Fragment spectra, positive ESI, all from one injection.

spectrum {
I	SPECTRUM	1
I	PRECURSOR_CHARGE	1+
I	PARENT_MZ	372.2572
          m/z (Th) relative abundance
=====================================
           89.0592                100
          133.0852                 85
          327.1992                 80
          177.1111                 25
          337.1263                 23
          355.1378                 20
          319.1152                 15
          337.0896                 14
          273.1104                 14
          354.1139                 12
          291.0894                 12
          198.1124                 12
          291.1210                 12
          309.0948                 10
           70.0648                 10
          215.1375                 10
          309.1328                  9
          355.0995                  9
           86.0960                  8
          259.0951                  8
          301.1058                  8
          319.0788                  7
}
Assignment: Ion C16H38NO8+, likely [M+NH4]+ of C16H34O8; structure open. Class: Organooxygen compounds. This scan alone may not settle the call. Confidence 0.81. RT 189 s.
Peak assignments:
  327.1992: C14H31O8+
  177.1111: C8H17O4+
  133.0852: C6H13O3+
  89.0592: C4H9O2+
Chance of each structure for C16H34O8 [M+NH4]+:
  0.30 CCOCCOCCOCCOCCOCCOCCOCCO
  0.04 CCC(O)COCCOCCOCCOCCOCCOCCO
  0.66 none of these

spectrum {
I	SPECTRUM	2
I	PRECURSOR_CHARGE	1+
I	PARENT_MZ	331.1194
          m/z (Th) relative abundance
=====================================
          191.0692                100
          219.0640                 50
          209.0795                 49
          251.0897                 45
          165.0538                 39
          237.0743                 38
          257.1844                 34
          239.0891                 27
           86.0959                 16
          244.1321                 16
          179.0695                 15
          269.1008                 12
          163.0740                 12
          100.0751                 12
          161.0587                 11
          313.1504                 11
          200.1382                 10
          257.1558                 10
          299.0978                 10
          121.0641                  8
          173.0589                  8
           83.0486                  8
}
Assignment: Reads as calcium adduct ion (CaC17H23O4+). Confidence 0.51. RT 193 s.

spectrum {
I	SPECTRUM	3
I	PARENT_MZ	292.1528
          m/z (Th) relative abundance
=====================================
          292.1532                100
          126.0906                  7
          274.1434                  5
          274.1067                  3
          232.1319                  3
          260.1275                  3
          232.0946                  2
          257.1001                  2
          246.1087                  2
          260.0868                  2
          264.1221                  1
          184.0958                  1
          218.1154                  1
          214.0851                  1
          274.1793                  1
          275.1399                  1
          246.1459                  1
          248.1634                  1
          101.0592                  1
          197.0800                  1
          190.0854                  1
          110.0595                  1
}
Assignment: Ion C16H22NO4+, likely [M+H]+ of C16H21NO4; structure open. Confidence 0.78. RT 193 s.
Peak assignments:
  292.1532: C16H22NO4+ precursor
  264.1221: C14H18NO4+
  260.1275: C15H18NO3+
  248.1634: C15H22NO2+
  232.1319: C14H18NO2+
  232.0946: C13H14NO3+
  218.1154: C13H16NO2+
  214.0851: C13H12NO2+
  197.0800: C10H13O4+
  190.0854: C11H12NO2+
  184.0958: C9H14NO3+
  126.0906: C7H12NO+
  110.0595: C6H8NO+
  101.0592: C5H9O2+

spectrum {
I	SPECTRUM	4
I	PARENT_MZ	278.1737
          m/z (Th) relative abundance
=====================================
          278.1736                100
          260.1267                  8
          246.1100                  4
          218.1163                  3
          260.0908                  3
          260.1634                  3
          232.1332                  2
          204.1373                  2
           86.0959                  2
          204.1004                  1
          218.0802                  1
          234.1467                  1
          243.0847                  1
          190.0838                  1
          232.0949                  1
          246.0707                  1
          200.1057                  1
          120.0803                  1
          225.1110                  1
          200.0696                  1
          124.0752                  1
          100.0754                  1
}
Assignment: Ion formula probably C16H24NO3+. RT 194 s.

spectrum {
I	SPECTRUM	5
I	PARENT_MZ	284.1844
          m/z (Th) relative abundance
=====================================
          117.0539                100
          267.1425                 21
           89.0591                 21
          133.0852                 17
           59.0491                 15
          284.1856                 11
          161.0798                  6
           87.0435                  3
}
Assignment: Ion formula probably C15H26NO4+. Confidence 0.70. RT 194 s.
Peak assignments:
  284.1856: C15H26NO4+ precursor
  161.0798: C7H13O4+
  117.0539: C5H9O3+
  59.0491: C3H7O+

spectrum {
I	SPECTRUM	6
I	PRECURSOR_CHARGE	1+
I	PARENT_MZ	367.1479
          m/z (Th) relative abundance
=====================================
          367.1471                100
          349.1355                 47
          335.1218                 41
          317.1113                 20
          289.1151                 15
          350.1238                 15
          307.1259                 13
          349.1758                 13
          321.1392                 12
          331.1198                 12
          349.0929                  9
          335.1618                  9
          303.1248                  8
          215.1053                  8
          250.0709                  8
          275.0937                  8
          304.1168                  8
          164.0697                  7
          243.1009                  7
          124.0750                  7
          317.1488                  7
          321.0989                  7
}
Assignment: Ion formula probably C17H23N2O7+. This spectrum alone may not be enough to confirm it. RT 194 s.

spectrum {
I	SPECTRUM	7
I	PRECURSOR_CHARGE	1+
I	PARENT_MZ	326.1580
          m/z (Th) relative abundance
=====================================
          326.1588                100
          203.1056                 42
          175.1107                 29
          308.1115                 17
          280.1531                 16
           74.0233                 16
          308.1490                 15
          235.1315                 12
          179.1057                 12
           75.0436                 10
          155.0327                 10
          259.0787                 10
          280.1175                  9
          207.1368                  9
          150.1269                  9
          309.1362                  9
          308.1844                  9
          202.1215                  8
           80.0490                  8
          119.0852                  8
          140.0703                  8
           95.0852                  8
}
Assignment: Ion C16H24NO6+, likely [M+H]+ of C16H23NO6; structure open. Class: Carboxylic acids and derivatives. This scan alone may not settle the call. Confidence 0.88. RT 196 s.
Peak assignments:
  326.1588: C16H24NO6+ precursor
  280.1531: C15H22NO4+
  235.1315: C14H19O3+
  207.1368: C13H19O2+
  203.1056: C13H15O2+
  202.1215: C13H16NO+
  179.1057: C11H15O2+
  175.1107: C12H15O+
  155.0327: C7H7O4+
  150.1269: C10H16N+
  140.0703: C7H10NO2+
  119.0852: C9H11+
  95.0852: C7H11+
  80.0490: C5H6N+
  75.0436: C3H7O2+
  74.0233: C2H4NO2+

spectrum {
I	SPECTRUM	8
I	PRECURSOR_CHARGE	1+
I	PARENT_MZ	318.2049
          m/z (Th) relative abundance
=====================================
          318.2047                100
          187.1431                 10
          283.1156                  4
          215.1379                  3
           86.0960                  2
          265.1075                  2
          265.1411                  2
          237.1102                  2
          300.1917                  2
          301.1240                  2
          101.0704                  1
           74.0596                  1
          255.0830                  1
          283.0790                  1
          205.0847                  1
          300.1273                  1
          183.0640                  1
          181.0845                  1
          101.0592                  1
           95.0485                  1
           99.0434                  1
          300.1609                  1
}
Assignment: Small ions: 101.0704 C4H9N2O+, 101.0592 C5H9O2+, 99.0434 C5H7O2+, 95.0485 C6H7O+, 86.0960 C5H12N+, 74.0596 C3H8NO+. RT 199 s.

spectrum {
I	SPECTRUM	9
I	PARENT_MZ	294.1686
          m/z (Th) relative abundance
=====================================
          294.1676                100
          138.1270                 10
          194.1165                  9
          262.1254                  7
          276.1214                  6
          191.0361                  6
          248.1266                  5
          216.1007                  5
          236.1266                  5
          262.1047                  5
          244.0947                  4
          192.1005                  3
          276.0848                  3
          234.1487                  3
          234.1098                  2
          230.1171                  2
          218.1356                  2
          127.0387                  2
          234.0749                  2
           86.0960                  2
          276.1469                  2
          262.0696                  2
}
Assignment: Ion formula probably C16H24NO4+. This spectrum alone may not be enough to confirm it. Confidence 0.53. RT 199 s.
Peak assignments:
  294.1676: C16H24NO4+ precursor
  248.1266: C14H18NO3+
  236.1266: C13H18NO3+
  230.1171: C14H16NO2+
  216.1007: C13H14NO2+
  194.1165: C11H16NO2+
  192.1005: C11H14NO2+
  138.1270: C9H16N+
  127.0387: C6H7O3+
  86.0960: C5H12N+

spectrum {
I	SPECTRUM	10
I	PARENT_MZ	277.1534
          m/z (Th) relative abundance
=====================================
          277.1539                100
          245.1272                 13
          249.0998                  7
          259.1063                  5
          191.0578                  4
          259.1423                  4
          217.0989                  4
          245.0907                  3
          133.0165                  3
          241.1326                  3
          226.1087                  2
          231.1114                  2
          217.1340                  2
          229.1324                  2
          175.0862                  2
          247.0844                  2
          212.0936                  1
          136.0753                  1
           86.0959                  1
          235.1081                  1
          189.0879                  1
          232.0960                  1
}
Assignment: Losses from the precursor: H2O to 259.1423, CH4O to 245.1272, 2 H2O to 241.1326, C2H6O to 231.1114. Small ions: 136.0753 C8H10NO+, 86.0959 C5H12N+. RT 201 s.

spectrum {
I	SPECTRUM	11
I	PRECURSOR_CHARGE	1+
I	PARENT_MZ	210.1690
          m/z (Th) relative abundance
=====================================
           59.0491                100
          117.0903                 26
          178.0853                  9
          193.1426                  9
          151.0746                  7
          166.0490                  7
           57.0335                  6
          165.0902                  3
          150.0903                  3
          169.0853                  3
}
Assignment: Ion C9H24NO4+, likely [M+NH4]+ of C9H20O4; structure open. Class: Organooxygen compounds. This scan alone may not settle the call. Confidence 0.92. RT 202 s.
Peak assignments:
  193.1426: C9H21O4+
  117.0903: C6H13O2+
  59.0491: C3H7O+
  57.0335: C3H5O+

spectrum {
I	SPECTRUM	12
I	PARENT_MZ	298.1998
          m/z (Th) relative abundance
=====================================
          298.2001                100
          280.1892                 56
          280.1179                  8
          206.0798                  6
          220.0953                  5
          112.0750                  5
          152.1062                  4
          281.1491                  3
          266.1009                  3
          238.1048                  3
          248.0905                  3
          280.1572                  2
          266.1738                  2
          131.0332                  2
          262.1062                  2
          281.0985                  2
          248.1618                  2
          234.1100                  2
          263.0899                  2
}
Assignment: Ion C16H28NO4+, likely [M+H]+ of C16H27NO4; structure open. Confidence 0.87. RT 204 s.
Peak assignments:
  298.2001: C16H28NO4+ precursor
  280.1892: C16H26NO3+
  266.1738: C15H24NO3+
  152.1062: C9H14NO+
  131.0332: C5H7O4+
  112.0750: C6H10NO+

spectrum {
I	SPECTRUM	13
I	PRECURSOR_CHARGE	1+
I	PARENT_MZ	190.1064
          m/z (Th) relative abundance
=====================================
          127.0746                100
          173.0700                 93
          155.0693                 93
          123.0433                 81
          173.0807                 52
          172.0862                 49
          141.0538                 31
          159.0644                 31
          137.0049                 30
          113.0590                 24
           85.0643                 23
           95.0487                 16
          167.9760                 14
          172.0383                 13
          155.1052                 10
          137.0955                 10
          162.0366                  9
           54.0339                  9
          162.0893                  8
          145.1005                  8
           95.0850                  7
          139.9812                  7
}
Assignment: Losses from the precursor: NH3 to 173.0807, CH5N to 159.0644, H2O + NH3 to 155.0693. Small ions: 173.0807 C9H9N4+, 159.0644 C7H11O4+, 137.0955 C9H13O+, 127.0746 C7H11O2+, 113.0590 C6H9O2+, 85.0643 C5H9O+, 54.0339 C3H4N+. RT 206 s.

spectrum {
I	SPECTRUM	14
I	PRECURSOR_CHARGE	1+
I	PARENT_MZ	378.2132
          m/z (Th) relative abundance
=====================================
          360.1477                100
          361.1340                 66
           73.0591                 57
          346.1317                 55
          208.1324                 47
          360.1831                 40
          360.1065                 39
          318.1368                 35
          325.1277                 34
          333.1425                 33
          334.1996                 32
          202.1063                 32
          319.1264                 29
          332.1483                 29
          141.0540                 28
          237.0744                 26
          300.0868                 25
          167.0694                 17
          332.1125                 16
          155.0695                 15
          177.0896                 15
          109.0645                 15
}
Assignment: Small ions: 167.0694 C9H11O3+, 155.0695 C8H11O3+, 141.0540 C7H9O3+, 109.0645 C7H9O+. RT 207 s.

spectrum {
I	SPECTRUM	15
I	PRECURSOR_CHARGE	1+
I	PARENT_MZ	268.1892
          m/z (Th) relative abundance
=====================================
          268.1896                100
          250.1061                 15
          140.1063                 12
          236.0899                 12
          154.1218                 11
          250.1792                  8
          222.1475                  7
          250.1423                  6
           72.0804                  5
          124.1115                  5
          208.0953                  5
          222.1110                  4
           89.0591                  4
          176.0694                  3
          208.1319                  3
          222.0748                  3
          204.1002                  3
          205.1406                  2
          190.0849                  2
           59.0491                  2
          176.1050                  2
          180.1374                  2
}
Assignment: Ion formula probably C15H26NO3+. Confidence 0.68. RT 210 s.
Peak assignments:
  268.1896: C15H26NO3+ precursor
  250.1792: C15H24NO2+
  222.1475: C13H20NO2+
  208.1319: C12H18NO2+
  180.1374: C11H18NO+
  154.1218: C9H16NO+
  140.1063: C8H14NO+
  124.1115: C8H14N+
  72.0804: C4H10N+
  59.0491: C3H7O+

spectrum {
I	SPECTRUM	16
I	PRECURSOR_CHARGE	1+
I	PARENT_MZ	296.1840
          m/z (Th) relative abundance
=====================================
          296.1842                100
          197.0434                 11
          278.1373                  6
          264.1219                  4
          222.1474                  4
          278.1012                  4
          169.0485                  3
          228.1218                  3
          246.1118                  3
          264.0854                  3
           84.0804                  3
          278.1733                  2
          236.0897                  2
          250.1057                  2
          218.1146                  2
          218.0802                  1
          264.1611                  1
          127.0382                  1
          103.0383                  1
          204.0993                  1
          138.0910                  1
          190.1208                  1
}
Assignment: Ion formula probably C16H26NO4+. This scan alone may not settle the call. RT 211 s.

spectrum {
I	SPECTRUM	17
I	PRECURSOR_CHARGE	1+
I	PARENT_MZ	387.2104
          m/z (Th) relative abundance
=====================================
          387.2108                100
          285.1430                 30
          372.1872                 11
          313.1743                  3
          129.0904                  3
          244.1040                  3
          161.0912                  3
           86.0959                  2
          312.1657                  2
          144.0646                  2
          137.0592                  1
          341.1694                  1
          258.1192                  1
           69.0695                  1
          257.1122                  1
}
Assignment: Candidate ion formulas, none certain: C18H31N2O7+, score 0.62. Under C18H31N2O7+: assigned ions: 341.1694 C16H25N2O6+, 313.1743 C15H25N2O5+, 285.1430 C13H21N2O5+, 161.0912 C6H13N2O3+, 144.0646 C6H10NO3+, 137.0592 C8H9O2+, 129.0904 C7H13O2+, 86.0959 C5H12N+. RT 214 s.

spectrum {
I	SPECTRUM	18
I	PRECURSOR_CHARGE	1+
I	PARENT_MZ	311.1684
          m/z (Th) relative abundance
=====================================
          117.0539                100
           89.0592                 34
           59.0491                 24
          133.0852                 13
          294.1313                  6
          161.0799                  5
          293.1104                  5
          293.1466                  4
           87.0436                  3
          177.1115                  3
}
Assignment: Tentatively COC(=O)COCCOCCOCCOCCOCCO (C13H26O8, [M+H]+). Class: Carboxylic acids and derivatives. Confidence 0.61. RT 215 s.
Peak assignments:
  161.0799: C7H13O4+
  133.0852: C6H13O3+
  117.0539: C5H9O3+
  89.0592: C4H9O2+
  59.0491: C3H7O+
Chance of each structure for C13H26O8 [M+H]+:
  0.61 COC(=O)COCCOCCOCCOCCOCCO
  0.39 none of these

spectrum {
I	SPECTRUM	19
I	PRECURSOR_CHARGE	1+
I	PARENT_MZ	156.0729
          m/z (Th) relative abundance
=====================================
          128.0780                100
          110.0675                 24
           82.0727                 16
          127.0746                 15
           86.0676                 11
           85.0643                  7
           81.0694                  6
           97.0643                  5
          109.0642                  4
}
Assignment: Ion formula C8H11O3+; adduct and structure open. What was isolated is the M+1 isotope of that ion. RT 216 s.

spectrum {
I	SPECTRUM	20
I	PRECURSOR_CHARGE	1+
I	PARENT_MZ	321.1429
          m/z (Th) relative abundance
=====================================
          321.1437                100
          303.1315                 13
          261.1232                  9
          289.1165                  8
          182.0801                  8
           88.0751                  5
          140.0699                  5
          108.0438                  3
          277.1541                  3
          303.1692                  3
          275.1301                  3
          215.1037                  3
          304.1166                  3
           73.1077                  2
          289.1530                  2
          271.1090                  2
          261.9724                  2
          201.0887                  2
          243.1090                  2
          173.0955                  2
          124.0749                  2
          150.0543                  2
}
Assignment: Ion formula C16H21N2O5+; adduct and structure open. This scan alone may not settle the call. Confidence 0.95. RT 216 s.
Peak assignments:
  321.1437: C16H21N2O5+ precursor
  304.1166: C16H18NO5+
  303.1315: C16H19N2O4+
  289.1165: C15H17N2O4+
  277.1541: C15H21N2O3+
  243.1090: C11H17NO5+•
  182.0801: C9H12NO3+
  173.0955: C12H13O+
  150.0543: C8H8NO2+
  140.0699: C7H10NO2+
  124.0749: C7H10NO+
  108.0438: C6H6NO+
  88.0751: C4H10NO+

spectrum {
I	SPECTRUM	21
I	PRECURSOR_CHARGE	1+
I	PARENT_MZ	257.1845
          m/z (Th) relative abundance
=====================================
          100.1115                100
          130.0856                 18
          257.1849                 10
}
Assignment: Ion C13H25N2O3+, likely [M+H]+ of C13H24N2O3; structure open. Class: Carboxylic acids and derivatives. Confidence 0.74. RT 217 s.
Peak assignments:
  257.1849: C13H25N2O3+ precursor
  130.0856: C6H12NO2+
  100.1115: C6H14N+
Chance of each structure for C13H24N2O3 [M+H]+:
  0.12 CCC(C)C(NC)C(=O)N1CCCC1C(=O)OC (in silico)
  0.88 none of these

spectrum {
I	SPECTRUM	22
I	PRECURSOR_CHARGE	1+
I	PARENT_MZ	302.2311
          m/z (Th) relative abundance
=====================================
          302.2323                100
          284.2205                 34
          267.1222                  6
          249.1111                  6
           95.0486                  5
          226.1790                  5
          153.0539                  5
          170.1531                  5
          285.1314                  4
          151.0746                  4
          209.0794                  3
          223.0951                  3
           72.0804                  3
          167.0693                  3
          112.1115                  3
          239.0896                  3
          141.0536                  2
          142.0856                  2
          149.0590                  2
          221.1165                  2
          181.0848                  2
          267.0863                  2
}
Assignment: Ion formula probably C16H32NO4+. This spectrum alone may not be enough to confirm it. Confidence 0.54. RT 221 s.
Peak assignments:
  302.2323: C16H32NO4+ precursor
  284.2205: C16H30NO3+
  226.1790: C13H24NO2+
  170.1531: C10H20NO+
  153.0539: C8H9O3+
  151.0746: C9H11O2+
  149.0590: C9H9O2+
  141.0536: C7H9O3+
  95.0486: C6H7O+

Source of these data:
Listed for the study as a whole: environmental samples, Synechococcus
Instrument: Q Exactive Plus
Preparation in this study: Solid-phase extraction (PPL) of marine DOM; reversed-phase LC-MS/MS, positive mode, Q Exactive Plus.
Material: marine dissolved organic matter mixed with algal extract
Method: positive mode MS2, Q Exactive Plus
Project: DOM Inter-Laboratory-LCMS-2021-Lab030
